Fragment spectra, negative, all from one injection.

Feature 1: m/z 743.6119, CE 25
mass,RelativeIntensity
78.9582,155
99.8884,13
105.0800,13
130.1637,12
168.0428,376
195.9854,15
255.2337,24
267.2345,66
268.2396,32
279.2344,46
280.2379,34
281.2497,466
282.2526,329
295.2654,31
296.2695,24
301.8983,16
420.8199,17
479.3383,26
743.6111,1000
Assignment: Assigned ions: 281.2497 C18H33O2-, 279.2344 C18H31O2-, 267.2345 C17H31O2-, 168.0428 C4H11NO4P-. C42H84N2O6P-; most likely C42H85N2O6P as [M-H]-. No structure assigned. Retention time: 11.8 min.

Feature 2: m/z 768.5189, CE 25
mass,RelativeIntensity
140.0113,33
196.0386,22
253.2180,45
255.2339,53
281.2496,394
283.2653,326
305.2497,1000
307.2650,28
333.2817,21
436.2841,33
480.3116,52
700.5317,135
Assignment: Likely the lipid PE O-34:2 (C39H76NO7P, [M-H+HCOONa]-). This ion alone may not settle the call. The spectrum may be mixed. Retention time: 11.5 min.

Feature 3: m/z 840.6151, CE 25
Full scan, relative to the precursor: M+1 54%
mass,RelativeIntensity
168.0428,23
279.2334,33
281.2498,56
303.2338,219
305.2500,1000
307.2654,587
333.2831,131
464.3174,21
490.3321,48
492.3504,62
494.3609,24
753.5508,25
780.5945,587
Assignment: Mass differences fit C2H4O2 to 780.5945. Tentatively the lipid PC O-38:4 (C46H86NO7P, [M+HCOO]-). Retention time: 11.6 min.

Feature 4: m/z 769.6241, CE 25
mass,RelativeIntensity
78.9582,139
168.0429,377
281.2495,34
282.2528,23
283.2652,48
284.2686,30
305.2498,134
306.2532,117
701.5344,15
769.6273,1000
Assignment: Best ion formula, uncertain: C44H86N2O6P-. This ion alone may not settle the call. The spectrum may be mixed. Retention time: 11.6 min.

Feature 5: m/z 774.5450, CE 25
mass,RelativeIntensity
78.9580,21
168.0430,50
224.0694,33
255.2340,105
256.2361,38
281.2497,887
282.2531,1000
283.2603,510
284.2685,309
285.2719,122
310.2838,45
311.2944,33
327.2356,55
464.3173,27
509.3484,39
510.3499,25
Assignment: Best ion formula, uncertain: C43H78NNaO7P-. This ion alone may not settle the call. The spectrum may be mixed. Retention time: 11.8 min.

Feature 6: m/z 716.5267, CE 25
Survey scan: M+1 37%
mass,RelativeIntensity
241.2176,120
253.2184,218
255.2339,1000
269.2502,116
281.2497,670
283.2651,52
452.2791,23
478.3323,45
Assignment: Tentatively the lipid PE 34:1 (C39H76NO8P, [M-H]-). Retention time: 11.6 min.

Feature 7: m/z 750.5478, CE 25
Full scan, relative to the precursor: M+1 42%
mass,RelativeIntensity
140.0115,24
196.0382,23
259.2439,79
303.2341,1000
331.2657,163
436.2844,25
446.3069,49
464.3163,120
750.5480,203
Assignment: Likely the lipid PE O-38:5 (C43H78NO7P, [M-H]-). Retention time: 11.7 min.

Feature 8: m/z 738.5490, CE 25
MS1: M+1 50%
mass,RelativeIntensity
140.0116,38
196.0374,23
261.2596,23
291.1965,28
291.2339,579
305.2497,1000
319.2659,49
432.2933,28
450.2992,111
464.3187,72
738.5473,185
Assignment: C42H77NO7P-; most likely C42H78NO7P as [M-H]-. No structure assigned. Class: Glycerophospholipids. Retention time: 11.7 min.

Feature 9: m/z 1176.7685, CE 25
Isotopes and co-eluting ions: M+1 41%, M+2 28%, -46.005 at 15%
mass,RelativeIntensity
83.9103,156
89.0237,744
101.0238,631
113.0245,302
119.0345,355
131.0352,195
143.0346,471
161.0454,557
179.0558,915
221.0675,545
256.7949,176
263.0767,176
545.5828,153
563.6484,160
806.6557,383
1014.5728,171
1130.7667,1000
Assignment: No formula scored well. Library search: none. Retention time: 11.5 min.

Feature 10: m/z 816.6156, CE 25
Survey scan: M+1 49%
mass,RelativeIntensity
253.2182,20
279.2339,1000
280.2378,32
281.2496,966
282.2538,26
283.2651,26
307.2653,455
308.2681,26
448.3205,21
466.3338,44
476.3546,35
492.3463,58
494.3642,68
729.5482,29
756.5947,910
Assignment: Mass differences fit C2H4O2 to 756.5947. Tentatively the lipid PE O-38:2 (C43H84NO7P, [M+CH3COO]-). This ion alone may not settle the call. Retention time: 11.5 min.

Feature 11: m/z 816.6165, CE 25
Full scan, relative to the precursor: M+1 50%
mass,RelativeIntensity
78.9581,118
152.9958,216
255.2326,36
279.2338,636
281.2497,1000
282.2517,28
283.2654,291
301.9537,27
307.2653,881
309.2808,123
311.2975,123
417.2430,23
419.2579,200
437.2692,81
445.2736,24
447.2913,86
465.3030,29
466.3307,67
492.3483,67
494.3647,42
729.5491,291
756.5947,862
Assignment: Mass differences fit C2H4O2 to 756.5947. Best ion formula, uncertain: C45H87NO9P-. Retention time: 11.7 min.

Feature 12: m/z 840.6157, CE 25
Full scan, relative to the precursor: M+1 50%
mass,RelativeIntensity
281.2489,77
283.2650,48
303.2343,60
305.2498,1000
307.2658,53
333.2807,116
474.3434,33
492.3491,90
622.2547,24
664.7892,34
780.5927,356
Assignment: Mass differences fit C2H4O2 to 780.5927. Tentatively the lipid PC O-38:4 (C46H86NO7P, [M+HCOO]-). Retention time: 11.8 min.

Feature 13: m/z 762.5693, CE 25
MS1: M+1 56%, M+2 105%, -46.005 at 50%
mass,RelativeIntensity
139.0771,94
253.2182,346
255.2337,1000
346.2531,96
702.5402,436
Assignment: Assigned ions: 346.2531 C18H37NO3P-, 255.2337 C16H31O2-, 253.2182 C16H29O2-, 139.0771 C8H11O2-. Best ion formula, uncertain: C41H81NO9P-. Class: Glycerophospholipids. Retention time: 11.7 min.

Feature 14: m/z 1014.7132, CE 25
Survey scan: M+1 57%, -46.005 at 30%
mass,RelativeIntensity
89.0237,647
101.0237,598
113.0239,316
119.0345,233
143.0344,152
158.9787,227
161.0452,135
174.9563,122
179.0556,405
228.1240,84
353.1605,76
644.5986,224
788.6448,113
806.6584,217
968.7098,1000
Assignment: Fragment formulas: 968.7098 C54H98NO13-, 113.0239 C5H5O3-. Best ion formula, uncertain: C55H100NO15-. Retention time: 11.8 min.

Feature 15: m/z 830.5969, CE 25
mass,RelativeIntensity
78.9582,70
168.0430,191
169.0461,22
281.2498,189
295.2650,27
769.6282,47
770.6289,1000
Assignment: Best ion formula, uncertain: C45H85NO10P-. This scan alone may not settle the call. Much of the strong signal is not assigned to this ion. The spectrum may be mixed. Retention time: 11.8 min.

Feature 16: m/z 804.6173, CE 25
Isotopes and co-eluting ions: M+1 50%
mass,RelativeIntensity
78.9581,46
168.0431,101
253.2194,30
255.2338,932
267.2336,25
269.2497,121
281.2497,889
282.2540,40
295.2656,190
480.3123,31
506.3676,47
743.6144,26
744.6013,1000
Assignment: Peaks explained: 295.2656 C19H35O2-, 281.2497 C18H33O2-, 269.2497 C17H33O2-, 255.2338 C16H31O2-. Ion formula C44H87NO9P-; adduct and structure open. Class: Glycerophospholipids. Retention time: 11.8 min.

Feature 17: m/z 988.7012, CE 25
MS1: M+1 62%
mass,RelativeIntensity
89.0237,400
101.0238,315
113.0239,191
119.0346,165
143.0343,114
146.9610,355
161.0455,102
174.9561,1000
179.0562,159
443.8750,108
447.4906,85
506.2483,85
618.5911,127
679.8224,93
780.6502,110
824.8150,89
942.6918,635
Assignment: Best ion formula, uncertain: C53H98NO15-. This scan alone may not settle the call. Retention time: 11.7 min.

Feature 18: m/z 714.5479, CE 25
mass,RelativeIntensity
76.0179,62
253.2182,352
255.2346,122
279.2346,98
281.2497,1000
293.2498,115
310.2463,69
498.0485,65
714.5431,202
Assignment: C40H77NO7P-; most likely C40H78NO7P as [M-H]-. No structure assigned. Class: Glycerophospholipids. This scan alone may not settle the call. Retention time: 11.5 min.

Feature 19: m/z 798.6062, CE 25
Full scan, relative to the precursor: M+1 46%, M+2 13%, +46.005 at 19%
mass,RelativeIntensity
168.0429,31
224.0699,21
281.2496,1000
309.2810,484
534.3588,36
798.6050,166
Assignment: Main product ions: 309.2810 C20H37O2-, 281.2496 C18H33O2-. C45H85NO8P-; most likely C45H86NO8P as [M-H]-. No structure assigned. Class: Glycerophospholipids. Retention time: 11.6 min.
Structure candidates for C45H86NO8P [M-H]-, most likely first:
  CCCCCCC=CCCCCCCCCCCCC(=O)OC(COC(=O)CCCCCCCCCC=CCCCCCC)COP(=O)(O)OCCN(C)C (0.07)
  Pe-nme2(20:1(11Z)/18:1(11Z)), CCCCCCC=CCCCCCCCCCC(=O)OC(COC(=O)CCCCCCCCCC=CCCCCCCCC)COP(=O)(O)OCCN(C)C (0.05)
  none of these (0.88)

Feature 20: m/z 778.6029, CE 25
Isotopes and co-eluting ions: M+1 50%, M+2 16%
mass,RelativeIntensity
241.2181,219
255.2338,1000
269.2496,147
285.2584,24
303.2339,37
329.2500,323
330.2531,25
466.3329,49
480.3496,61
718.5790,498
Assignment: No formula scored well. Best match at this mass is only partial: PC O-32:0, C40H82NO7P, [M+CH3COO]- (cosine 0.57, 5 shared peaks). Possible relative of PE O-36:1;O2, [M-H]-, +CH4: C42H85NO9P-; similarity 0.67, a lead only. Retention time: 11.8 min.

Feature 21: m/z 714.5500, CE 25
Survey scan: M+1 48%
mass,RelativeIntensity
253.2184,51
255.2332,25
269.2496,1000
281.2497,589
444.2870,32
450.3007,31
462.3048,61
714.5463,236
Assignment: C40H77NO7P-; most likely C40H78NO7P as [M-H]-. No structure assigned. Class: Glycerophospholipids. Retention time: 11.7 min.

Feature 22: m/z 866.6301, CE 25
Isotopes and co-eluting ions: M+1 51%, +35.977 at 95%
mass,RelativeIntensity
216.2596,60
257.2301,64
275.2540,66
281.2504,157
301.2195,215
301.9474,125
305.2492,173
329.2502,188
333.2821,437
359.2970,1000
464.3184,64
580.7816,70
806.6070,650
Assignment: Mass differences fit C2H4O2 to 806.6070. C49H89NO9P-; most likely C48H88NO7P as [M+HCOO]-. No structure assigned. Class: Glycerophospholipids. Retention time: 11.7 min.

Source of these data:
Organism: Homo sapiens
Acquired on: ABI Sciex 6600 TripleTOF
Sample: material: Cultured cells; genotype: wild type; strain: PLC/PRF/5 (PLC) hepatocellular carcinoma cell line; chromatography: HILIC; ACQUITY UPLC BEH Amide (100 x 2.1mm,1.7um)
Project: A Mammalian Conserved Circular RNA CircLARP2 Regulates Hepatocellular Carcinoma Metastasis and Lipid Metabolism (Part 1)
